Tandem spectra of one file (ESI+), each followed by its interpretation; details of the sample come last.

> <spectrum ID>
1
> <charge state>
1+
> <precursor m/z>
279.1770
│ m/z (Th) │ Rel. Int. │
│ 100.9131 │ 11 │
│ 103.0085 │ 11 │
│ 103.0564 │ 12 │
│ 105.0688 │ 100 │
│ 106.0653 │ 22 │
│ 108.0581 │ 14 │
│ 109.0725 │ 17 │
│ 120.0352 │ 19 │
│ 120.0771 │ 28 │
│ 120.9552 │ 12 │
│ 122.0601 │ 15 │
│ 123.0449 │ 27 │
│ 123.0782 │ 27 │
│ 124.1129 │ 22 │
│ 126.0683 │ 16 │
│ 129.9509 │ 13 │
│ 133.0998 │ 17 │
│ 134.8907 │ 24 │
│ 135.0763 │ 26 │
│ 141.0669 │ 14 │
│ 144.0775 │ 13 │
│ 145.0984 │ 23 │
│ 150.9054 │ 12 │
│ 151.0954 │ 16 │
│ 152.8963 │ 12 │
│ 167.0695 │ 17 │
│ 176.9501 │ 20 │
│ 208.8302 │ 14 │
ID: Unassigned. Retention time: 1338 s.

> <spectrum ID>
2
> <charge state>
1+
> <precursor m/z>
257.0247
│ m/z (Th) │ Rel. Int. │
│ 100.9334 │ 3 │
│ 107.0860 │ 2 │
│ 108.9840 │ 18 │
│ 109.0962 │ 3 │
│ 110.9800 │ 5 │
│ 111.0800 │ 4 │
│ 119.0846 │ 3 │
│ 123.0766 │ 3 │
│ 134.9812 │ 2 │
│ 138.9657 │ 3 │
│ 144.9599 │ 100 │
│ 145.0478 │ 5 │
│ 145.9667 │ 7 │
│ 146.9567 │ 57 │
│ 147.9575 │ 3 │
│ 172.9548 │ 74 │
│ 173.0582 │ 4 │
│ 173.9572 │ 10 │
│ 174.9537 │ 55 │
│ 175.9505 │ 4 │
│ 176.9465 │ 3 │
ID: Likely inorganic or metal-containing ion. Retention time: 1341 s.

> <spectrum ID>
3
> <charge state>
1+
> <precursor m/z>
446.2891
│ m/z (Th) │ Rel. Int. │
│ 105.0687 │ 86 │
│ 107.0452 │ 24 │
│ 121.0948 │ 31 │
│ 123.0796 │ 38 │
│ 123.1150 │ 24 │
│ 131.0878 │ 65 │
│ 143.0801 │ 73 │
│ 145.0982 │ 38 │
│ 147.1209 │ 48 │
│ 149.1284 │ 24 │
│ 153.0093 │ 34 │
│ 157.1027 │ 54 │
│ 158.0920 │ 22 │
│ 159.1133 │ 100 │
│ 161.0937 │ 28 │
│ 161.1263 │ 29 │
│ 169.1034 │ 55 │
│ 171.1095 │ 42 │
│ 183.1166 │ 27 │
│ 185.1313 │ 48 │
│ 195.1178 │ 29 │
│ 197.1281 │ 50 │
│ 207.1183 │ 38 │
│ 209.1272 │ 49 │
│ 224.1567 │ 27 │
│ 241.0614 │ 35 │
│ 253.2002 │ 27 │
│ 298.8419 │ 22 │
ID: The ion is C26H40NO5+. This scan alone may not settle the call. Some main peaks are unassigned, so the spectrum may be mixed. Retention time: 1344 s.

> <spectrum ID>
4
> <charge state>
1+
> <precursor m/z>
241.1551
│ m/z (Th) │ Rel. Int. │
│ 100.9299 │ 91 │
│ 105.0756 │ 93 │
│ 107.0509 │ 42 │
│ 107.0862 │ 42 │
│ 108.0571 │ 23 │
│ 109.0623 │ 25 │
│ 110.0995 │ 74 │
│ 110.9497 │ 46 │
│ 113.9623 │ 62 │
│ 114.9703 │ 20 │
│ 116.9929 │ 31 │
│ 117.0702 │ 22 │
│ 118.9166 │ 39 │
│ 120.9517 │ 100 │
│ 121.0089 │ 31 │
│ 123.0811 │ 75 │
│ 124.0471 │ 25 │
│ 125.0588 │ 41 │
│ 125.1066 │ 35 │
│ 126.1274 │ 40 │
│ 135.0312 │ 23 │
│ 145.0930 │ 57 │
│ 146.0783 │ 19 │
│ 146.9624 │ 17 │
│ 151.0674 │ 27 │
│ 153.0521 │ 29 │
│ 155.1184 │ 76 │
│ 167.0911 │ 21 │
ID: Ion formula probably C12H21N2O3+. Some main peaks are unassigned, so the spectrum may be mixed. Retention time: 1351 s.

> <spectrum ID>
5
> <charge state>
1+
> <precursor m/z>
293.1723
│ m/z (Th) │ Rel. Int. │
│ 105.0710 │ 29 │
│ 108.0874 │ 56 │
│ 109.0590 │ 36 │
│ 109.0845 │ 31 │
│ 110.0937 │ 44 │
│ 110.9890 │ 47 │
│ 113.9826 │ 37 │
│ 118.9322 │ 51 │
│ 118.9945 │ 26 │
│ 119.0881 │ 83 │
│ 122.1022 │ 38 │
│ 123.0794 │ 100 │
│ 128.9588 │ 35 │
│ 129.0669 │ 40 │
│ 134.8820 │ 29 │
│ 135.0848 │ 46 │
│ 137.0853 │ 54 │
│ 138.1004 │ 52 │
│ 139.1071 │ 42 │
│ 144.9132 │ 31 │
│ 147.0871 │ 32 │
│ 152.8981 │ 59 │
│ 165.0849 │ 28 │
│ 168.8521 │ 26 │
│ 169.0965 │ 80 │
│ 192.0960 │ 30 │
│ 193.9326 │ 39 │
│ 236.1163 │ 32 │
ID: Ion formula probably C15H26NaO4+. This scan alone may not settle the call. Some main peaks are unassigned, so the spectrum may be mixed. Retention time: 1346 s.

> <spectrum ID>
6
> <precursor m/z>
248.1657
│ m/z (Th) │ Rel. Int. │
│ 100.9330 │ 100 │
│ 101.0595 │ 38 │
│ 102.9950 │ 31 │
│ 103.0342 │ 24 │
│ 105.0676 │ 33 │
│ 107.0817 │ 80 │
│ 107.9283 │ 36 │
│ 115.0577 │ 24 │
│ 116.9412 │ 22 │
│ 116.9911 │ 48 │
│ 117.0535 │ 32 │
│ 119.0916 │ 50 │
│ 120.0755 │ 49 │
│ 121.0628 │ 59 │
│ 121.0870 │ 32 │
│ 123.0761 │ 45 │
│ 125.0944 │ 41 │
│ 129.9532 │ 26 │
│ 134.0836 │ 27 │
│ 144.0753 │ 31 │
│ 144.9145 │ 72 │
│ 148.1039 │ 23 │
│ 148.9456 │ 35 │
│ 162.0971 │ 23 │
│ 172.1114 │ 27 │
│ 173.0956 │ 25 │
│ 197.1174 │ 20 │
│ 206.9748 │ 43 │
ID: By mass alone: 101.0595 C5H9O2+. Retention time: 1339 s.

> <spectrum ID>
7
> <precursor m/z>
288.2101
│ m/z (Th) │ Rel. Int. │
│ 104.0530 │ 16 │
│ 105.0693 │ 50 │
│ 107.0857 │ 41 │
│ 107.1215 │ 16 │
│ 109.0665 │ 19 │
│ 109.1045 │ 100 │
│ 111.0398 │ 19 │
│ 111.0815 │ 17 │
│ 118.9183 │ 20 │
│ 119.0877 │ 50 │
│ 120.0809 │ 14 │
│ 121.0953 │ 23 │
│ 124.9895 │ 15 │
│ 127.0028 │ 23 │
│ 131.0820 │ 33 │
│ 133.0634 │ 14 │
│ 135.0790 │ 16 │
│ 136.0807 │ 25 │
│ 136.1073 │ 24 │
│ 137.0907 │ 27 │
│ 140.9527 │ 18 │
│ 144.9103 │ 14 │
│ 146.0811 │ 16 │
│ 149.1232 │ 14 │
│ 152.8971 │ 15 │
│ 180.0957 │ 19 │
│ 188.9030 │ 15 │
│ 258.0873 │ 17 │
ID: No annotation. Retention time: 1343 s.

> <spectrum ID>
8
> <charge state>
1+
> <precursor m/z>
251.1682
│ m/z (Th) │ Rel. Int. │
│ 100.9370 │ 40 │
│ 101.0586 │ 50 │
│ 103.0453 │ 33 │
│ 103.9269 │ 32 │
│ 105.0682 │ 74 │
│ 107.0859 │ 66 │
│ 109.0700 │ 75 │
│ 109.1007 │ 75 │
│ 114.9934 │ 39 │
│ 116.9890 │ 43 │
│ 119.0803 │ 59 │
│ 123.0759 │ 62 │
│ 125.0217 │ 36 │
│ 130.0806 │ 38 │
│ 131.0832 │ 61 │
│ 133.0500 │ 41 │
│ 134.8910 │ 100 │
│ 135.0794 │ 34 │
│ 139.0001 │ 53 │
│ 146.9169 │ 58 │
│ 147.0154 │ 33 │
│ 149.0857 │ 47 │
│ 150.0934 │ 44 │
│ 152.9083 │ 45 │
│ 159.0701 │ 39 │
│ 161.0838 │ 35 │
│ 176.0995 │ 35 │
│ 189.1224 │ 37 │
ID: No annotation. Retention time: 1345 s.

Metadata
Listed for the study as a whole: rat, mouse
Instrument: 6530 QTOF/MS
Preparation in this study: Plasma samples from orally dosed animals analysed by LC-MS/MS on an Agilent 6530 QTOF.
This injection: time: 1 h; material: plasma
Data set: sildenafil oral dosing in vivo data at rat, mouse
Keywords: sildenafil, in vivo, oral dosing, rat, mouse
